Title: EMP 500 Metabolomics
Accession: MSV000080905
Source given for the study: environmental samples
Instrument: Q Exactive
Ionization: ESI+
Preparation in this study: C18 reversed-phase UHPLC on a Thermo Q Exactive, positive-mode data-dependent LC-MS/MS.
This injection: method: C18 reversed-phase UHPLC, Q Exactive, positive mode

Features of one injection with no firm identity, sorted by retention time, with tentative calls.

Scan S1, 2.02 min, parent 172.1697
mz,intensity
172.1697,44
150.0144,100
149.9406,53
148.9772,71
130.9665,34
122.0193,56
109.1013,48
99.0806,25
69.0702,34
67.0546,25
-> C10H22NO+; most likely C10H21NO as [M+H]+. No structure assigned. Some main peaks are unassigned, so the spectrum may be mixed.

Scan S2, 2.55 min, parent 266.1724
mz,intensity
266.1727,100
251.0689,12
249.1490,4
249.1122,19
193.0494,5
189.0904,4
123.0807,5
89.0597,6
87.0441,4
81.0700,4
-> Composition C13H25NNaO3+; not identified further. Another ion of the same compound would help confirm this.

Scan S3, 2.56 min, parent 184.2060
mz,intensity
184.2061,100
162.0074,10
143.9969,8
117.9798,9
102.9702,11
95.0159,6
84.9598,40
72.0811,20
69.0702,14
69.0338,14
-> Main product ions: 72.0811 C4H10N+, 69.0702 C5H9+. C12H26N+; most likely C12H25N as [M+H]+. No structure assigned.

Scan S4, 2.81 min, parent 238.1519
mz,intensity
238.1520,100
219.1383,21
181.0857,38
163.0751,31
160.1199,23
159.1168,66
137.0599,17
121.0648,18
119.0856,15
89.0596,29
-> C14H21O3+; most likely C14H20O3 as [M+H]+. No structure assigned. What was isolated is the M+1 isotope of that ion. Estimated probability 0.83.

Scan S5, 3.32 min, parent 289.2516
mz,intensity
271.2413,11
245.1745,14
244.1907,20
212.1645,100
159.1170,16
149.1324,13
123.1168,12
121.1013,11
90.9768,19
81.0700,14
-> Assigned ions: 159.1170 C12H15+, 149.1324 C11H17+, 123.1168 C9H15+, 81.0700 C6H9+. Composition C20H33O+; not identified further. Some main peaks are unassigned, so the spectrum may be mixed.

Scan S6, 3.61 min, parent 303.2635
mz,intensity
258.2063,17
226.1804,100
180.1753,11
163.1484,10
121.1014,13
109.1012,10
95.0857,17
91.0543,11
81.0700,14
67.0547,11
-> [M+NH4]+ of C16H31NO3; a weak lead is Gly-C14:0, CCCCCCCCCCCCCC(=O)NCC(=O)O or something close to it. Estimated probability 0.50.
Chance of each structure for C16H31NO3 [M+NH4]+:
  9% Gly-C14:0, CCCCCCCCCCCCCC(=O)NCC(=O)O
  3% CC(C)NC(=O)CCCCCCCCCCCC(=O)O (in silico)
  88% none of these

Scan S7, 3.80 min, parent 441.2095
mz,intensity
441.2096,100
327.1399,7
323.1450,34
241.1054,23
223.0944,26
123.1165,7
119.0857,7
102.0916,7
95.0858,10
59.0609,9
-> Fragment formulas: 241.1054 C10H18NaO5+, 223.0944 C10H16NaO4+, 123.1165 C9H15+, 119.0857 C9H11+, 95.0858 C7H11+. Best ion formula, uncertain: C20H34NaO9+. Estimated probability 0.61.

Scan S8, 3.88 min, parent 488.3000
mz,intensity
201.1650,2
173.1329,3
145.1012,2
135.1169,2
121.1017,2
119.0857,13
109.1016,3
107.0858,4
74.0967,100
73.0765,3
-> Candidate ion formulas, none certain: C28H42NO6+, score 0.55. Fragments with one fitting formula: 119.0857 C9H11+, 74.0967 C4H12N+.
